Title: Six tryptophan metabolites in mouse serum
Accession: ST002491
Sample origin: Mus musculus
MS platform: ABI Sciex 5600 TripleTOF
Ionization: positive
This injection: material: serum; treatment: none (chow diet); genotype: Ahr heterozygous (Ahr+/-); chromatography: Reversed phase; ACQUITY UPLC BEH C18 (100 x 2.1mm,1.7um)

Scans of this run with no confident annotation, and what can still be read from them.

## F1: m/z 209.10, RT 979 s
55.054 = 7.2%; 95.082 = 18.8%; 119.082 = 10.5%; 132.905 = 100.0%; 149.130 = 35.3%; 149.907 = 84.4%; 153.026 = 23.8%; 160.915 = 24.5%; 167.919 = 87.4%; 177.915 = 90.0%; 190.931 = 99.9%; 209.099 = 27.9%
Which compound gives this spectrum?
Reads as inorganic or metal-containing ion.

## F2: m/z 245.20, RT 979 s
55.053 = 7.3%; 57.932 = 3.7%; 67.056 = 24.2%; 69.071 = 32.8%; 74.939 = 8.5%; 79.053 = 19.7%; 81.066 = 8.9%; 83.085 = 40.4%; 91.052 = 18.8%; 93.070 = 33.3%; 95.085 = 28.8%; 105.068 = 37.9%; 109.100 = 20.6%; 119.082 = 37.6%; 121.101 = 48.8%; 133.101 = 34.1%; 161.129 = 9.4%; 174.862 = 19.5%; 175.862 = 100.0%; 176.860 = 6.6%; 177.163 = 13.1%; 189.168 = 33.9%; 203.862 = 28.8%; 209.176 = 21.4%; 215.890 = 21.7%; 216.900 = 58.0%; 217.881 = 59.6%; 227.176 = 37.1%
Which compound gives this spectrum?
Reads as inorganic or metal-containing ion. This scan alone may not settle the call.

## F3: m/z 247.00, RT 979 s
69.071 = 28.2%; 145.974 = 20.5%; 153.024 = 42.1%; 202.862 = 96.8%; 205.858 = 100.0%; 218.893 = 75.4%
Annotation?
Reads as inorganic or metal-containing ion. This scan alone may not settle the call.

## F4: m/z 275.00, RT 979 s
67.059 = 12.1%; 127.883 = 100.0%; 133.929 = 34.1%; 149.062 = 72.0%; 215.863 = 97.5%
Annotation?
Reads as inorganic or metal-containing ion. This scan alone may not settle the call.

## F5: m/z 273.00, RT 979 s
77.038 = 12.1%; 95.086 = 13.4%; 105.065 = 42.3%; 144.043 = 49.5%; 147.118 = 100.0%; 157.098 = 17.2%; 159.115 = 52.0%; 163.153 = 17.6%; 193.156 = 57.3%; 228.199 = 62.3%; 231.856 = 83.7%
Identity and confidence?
Reads as inorganic or metal-containing ion. This scan alone may not settle the call.

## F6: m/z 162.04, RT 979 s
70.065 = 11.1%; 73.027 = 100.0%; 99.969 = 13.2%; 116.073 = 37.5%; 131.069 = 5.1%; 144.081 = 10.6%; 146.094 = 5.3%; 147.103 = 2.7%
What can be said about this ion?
Formula: undetermined. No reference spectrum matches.

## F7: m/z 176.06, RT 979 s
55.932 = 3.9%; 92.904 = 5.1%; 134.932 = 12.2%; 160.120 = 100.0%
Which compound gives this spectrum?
Reads as inorganic or metal-containing ion. This scan alone may not settle the call.

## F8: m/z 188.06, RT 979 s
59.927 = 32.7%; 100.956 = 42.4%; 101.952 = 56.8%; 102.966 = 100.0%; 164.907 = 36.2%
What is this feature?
Reads as inorganic or metal-containing ion. This scan alone may not settle the call.

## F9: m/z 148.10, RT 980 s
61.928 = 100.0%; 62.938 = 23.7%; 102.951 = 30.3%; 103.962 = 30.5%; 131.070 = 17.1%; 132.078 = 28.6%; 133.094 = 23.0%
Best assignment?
Reads as inorganic or metal-containing ion.

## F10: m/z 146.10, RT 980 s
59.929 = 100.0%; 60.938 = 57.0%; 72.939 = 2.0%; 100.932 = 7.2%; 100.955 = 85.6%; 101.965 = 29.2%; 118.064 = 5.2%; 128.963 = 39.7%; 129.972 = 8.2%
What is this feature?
Reads as inorganic or metal-containing ion.

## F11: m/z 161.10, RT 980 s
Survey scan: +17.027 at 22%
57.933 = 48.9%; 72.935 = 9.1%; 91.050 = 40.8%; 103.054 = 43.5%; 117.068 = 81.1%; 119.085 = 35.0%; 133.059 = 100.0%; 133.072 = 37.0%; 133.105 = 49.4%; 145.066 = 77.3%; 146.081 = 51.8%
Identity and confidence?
Formula: undetermined. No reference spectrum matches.

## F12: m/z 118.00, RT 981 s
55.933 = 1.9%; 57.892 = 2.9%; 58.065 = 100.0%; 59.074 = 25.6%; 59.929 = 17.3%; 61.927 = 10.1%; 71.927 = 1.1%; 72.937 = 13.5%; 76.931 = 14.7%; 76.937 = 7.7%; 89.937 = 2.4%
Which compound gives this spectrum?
Reads as inorganic or metal-containing ion. This scan alone may not settle the call.

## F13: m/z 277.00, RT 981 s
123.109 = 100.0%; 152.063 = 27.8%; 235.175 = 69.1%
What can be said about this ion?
Reads as inorganic or metal-containing ion. This scan alone may not settle the call.

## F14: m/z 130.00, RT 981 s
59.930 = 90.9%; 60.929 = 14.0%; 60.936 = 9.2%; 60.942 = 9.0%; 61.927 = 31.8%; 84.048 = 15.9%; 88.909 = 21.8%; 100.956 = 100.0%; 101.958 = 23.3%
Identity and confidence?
Reads as inorganic or metal-containing ion.

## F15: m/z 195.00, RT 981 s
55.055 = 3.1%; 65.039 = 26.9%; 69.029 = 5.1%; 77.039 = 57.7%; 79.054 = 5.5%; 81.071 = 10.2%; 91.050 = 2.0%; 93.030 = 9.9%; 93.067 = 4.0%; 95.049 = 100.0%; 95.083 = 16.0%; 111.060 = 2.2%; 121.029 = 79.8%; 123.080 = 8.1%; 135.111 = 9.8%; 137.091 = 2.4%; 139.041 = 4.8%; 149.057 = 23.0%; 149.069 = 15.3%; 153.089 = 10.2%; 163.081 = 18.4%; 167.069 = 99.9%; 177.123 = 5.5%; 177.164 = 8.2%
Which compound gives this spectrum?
Formula: undetermined. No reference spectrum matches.

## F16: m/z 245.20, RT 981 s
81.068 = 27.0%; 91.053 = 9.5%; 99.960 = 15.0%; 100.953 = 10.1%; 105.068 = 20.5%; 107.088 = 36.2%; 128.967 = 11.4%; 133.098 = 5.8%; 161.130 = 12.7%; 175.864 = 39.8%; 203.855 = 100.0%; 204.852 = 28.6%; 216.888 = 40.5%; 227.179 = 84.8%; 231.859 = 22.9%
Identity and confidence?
Reads as inorganic or metal-containing ion. This scan alone may not settle the call.

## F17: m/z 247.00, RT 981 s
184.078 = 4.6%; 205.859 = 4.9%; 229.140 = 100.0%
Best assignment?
Reads as inorganic or metal-containing ion. This scan alone may not settle the call.

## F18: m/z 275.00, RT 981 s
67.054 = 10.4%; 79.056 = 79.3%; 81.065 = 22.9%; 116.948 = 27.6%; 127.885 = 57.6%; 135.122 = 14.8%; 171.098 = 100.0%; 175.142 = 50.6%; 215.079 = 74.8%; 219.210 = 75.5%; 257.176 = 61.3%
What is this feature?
Reads as inorganic or metal-containing ion. This scan alone may not settle the call.

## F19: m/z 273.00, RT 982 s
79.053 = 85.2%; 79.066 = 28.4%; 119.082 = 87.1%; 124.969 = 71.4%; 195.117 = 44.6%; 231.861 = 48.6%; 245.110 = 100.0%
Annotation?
Reads as inorganic or metal-containing ion. This scan alone may not settle the call.
